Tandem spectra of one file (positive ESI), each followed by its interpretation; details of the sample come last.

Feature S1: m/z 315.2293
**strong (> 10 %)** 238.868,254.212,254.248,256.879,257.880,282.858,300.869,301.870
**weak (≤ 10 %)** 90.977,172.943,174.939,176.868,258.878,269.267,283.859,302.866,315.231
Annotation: Ion formula C19H32NaO2+; adduct and structure open. This ion alone may not settle the call. Much of the strong signal is not assigned to this ion. Retention time: 33.5 min.

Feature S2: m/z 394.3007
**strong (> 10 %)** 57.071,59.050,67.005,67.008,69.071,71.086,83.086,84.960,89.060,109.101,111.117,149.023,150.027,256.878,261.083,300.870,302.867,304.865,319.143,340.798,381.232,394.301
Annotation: Fragments with one fitting formula: 111.117 C8H15+, 109.101 C8H13+, 89.060 C4H9O2+, 83.086 C6H11+, 71.086 C5H11+, 69.071 C5H9+, 59.050 C3H7O+, 57.071 C4H9+. Retention time: 33.2 min.

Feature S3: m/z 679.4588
**strong (> 10 %)** 679.461 [C33H68NaO12+ precursor]
**weak (≤ 10 %)** 50.932,54.927,59.050 [C3H7O+],71.086 [C5H11+],89.060 [C4H9O2+],90.977,133.086 [C6H13O3+],184.219,435.677,510.047
Annotation: [M+Na]+ of C33H68O12, probably PPG (11), CC(O)COC(C)COC(C)COC(C)COC(C)COC(C)COC(C)COC(C)COC(C)COC(C)COC(C)CO. This ion alone may not settle the call. Retention time: 33.3 min.

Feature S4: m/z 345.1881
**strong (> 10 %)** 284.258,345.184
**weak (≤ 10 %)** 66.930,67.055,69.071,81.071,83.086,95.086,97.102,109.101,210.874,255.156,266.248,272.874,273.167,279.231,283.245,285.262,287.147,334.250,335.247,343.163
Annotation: Fragments with one fitting formula: 109.101 C8H13+, 95.086 C7H11+, 83.086 C6H11+, 81.071 C6H9+, 69.071 C5H9+, 67.055 C5H7+. Retention time: 33.6 min.

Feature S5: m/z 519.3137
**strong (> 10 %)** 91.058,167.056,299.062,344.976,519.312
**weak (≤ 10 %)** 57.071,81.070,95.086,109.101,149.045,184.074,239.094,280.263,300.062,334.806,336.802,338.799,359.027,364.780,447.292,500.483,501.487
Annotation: Reads as siloxane background ion. A better scan would help confirm this. Retention time: 33.3 min.

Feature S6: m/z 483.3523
**strong (> 10 %)** 59.050 [C3H7O+],85.029 [C4H5O2+],101.060 [C5H9O2+],117.091 [C6H13O2+]
**weak (≤ 10 %)** 57.034 [C3H5O+],57.071,60.082,71.086 [C5H11+],85.102,89.060 [C4H9O2+],104.107,115.076 [C6H11O2+],133.086 [C6H13O3+],157.084,311.257,341.306 [C21H41O3+],342.308
Annotation: Tentatively PPG (8), CC(O)COC(C)COC(C)COC(C)COC(C)COC(C)COC(C)COC(C)CO (C24H50O9, [M+H]+). Likely class: Organooxygen compounds. Retention time: 33.3 min.
Candidates for C24H50O9 [M+H]+, with the chance of each: PPG (8), CC(O)COC(C)COC(C)COC(C)COC(C)COC(C)COC(C)COC(C)CO 0.50 | CC(O)COC(C)COC(C)COC(C)COCC(C)OCC(C)OCC(C)OCC(C)O 0.07 | CC(O)COCC(C)OC(C)(C)OC(C)COCC(C)OC(C)(C)OC(C)COCC(C)O 0.03 | other 0.40

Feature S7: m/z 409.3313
**strong (> 10 %)** 57.071 [C4H9+],59.050 [C3H7O+],67.055 [C5H7+],69.070 [C5H9+],71.086 [C5H11+],81.019 [CH5O4+],81.071 [C6H9+],83.086 [C6H11+],93.070 [C7H9+],95.086 [C7H11+],101.060 [C5H9O2+],107.086 [C8H11+],109.102 [C8H13+],121.102 [C9H13+],123.117 [C9H15+],135.117 [C10H15+],149.133 [C11H17+],159.117 [C12H15+],173.133 [C13H17+],219.211 [C16H27+],299.273,317.284
Annotation: Likely formula C25H44O4 ([M+H]+, ion C25H45O4+). Retention time: 33.3 min.

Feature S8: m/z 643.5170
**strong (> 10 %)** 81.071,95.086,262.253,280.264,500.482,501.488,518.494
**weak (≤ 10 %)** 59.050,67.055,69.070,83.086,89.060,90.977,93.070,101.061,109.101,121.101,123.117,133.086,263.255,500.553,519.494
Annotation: Ion formula C36H72N2O5P+; adduct and structure open. Retention time: 33.6 min.

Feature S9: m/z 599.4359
**strong (> 10 %)** 59.050 [C3H7O+],101.060 [C5H9O2+],117.091 [C6H13O2+],146.981,371.193 [C15H31O10+]
**weak (≤ 10 %)** 57.034 [C3H5O+],71.086,86.097,89.060 [C4H9O2+],90.977,184.073,333.248,343.160
Annotation: Likely formula C30H62O11 ([M+H]+, ion C30H63O11+). Retention time: 33.3 min.
Candidates for C30H62O11 [M+H]+, with the chance of each: PPG (10), CC(O)COC(C)COC(C)COC(C)COC(C)COC(C)COC(C)COC(C)COC(C)COC(C)CO 0.24 | other 0.76

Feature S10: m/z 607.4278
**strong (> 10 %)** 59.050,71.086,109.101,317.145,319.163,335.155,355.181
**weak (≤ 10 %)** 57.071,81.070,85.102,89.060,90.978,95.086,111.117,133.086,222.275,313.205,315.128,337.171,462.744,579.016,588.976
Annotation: Fragments with one fitting formula: 133.086 C6H13O3+, 111.117 C8H15+, 109.101 C8H13+, 95.086 C7H11+, 89.060 C4H9O2+, 85.102 C6H13+, 81.070 C6H9+, 71.086 C5H11+. Retention time: 33.3 min.

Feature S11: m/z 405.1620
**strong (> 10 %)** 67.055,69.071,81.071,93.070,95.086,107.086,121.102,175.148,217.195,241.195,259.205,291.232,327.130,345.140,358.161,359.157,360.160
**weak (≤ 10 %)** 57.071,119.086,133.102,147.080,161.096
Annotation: Neutral losses: CH2O2 to 359.157. Fragments with one fitting formula: 133.102 C10H13+, 121.102 C9H13+, 119.086 C9H11+, 107.086 C8H11+, 95.086 C7H11+, 93.070 C7H9+, 81.071 C6H9+, 69.071 C5H9+, 67.055 C5H7+. Retention time: 33.6 min.

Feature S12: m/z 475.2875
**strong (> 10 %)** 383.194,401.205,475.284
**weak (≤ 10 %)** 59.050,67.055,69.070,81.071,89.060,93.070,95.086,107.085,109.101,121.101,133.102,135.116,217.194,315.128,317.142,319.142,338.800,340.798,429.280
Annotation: Fragments with one fitting formula: 133.102 C10H13+, 109.101 C8H13+, 107.085 C8H11+, 95.086 C7H11+, 93.070 C7H9+, 89.060 C4H9O2+, 81.071 C6H9+, 69.070 C5H9+, 67.055 C5H7+, 59.050 C3H7O+. Retention time: 33.3 min.

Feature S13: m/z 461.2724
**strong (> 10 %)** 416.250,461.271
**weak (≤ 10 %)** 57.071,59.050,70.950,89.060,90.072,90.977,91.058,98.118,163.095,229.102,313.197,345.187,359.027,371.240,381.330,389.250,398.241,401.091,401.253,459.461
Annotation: Best ion formula, uncertain: C21H42NaO9+. This spectrum alone may not be enough to confirm it. Retention time: 33.6 min.

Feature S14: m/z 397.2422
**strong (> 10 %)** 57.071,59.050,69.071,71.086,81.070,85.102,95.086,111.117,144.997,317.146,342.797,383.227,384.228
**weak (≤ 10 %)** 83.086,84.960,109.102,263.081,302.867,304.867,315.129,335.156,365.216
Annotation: Fragments with one fitting formula: 111.117 C8H15+, 109.102 C8H13+, 95.086 C7H11+, 85.102 C6H13+, 83.086 C6H11+, 81.070 C6H9+, 71.086 C5H11+, 69.071 C5H9+. Retention time: 33.4 min.

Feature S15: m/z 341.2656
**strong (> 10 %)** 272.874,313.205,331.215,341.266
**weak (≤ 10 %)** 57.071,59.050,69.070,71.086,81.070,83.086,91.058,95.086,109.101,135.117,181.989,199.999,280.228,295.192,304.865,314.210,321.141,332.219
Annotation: Fragments with one fitting formula: 135.117 C10H15+, 109.101 C8H13+, 95.086 C7H11+, 83.086 C6H11+, 81.070 C6H9+, 71.086 C5H11+, 69.070 C5H9+, 59.050 C3H7O+. Retention time: 33.6 min.

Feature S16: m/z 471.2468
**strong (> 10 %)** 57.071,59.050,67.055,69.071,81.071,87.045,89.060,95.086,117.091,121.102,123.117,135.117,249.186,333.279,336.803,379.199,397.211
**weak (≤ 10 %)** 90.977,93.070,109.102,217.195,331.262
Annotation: Fragments with one fitting formula: 135.117 C10H15+, 123.117 C9H15+, 121.102 C9H13+, 117.091 C6H13O2+, 109.102 C8H13+, 95.086 C7H11+, 93.070 C7H9+, 89.060 C4H9O2+, 87.045 C4H7O2+, 81.071 C6H9+, 69.071 C5H9+, 67.055 C5H7+, 57.071 C4H9+. Retention time: 33.4 min.

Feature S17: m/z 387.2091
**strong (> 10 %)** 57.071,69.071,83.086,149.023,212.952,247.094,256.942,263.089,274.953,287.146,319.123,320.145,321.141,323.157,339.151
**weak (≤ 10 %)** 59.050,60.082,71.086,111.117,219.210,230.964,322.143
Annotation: Fragments with one fitting formula: 111.117 C8H15+, 83.086 C6H11+, 71.086 C5H11+, 69.071 C5H9+, 60.082 C3H10N+. Retention time: 33.5 min.

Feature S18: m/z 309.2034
**strong (> 10 %)** 59.050 [C3H7O+],117.091 [C6H13O2+],309.203 [C16H30NaO4+ precursor]
**weak (≤ 10 %)** 57.034 [C3H5O+],67.055,69.070,81.070 [C6H9+],83.086,95.086 [C7H11+],107.049,109.101,111.042 [C4H8NaO2+],111.117 [C8H15+],121.101,149.059,181.086,221.151,294.835
Annotation: Tentatively 2,2,4-Trimethyl-1,3-pentadienol diisobutyrate, CC(C)C(=O)OCC(C)(C)C(OC(=O)C(C)C)C(C)C (C16H30O4, [M+Na]+). Retention time: 33.6 min.
Candidates for C16H30O4 [M+Na]+, with the chance of each: 2,2,4-Trimethyl-1,3-pentadienol diisobutyrate, CC(C)C(=O)OCC(C)(C)C(OC(=O)C(C)C)C(C)C 0.51 | other 0.49

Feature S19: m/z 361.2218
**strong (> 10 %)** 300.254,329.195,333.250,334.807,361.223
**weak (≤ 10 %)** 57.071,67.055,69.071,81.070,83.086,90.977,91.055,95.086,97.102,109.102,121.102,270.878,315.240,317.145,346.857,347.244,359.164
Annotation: Fragments with one fitting formula: 121.102 C9H13+, 109.102 C8H13+, 97.102 C7H13+, 95.086 C7H11+, 91.055 C7H7+, 83.086 C6H11+, 81.070 C6H9+, 69.071 C5H9+, 67.055 C5H7+. Retention time: 33.6 min.

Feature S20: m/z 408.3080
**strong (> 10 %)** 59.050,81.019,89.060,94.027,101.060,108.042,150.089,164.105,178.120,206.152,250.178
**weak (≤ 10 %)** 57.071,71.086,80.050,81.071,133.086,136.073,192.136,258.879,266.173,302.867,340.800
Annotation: Fragments with one fitting formula: 133.086 C6H13O3+, 101.060 C5H9O2+, 89.060 C4H9O2+, 81.071 C6H9+, 80.050 C5H6N+, 71.086 C5H11+, 59.050 C3H7O+, 57.071 C4H9+. Retention time: 33.6 min.

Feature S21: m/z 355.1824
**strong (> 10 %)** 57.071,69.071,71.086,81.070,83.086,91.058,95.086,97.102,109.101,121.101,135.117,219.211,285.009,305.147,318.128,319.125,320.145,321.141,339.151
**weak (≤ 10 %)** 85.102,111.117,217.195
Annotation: Neutral losses: H2O + NH3 to 320.145. Fragments with one fitting formula: 135.117 C10H15+, 121.101 C9H13+, 111.117 C8H15+, 109.101 C8H13+, 97.102 C7H13+, 95.086 C7H11+, 85.102 C6H13+, 83.086 C6H11+, 81.070 C6H9+, 71.086 C5H11+, 69.071 C5H9+. Retention time: 33.3 min.

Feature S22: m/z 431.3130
**strong (> 10 %)** 98.985,311.295 [C20H39O2+],431.314 [C25H44NaO4+ precursor]
**weak (≤ 10 %)** 59.050 [C3H7O+],89.060,90.977,91.058,208.953,315.094,361.026,371.240,373.139
Annotation: Tentatively the lipid MG 22:3 (C25H44O4, [M+Na]+). This ion alone may not settle the call. Retention time: 33.2 min.

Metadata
Species: Vulcanidas insolatus
MS platform: Q Exactive
Preparation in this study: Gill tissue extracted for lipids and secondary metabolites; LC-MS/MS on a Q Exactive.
Material: gill tissue
Study: Bathymodiolus comp
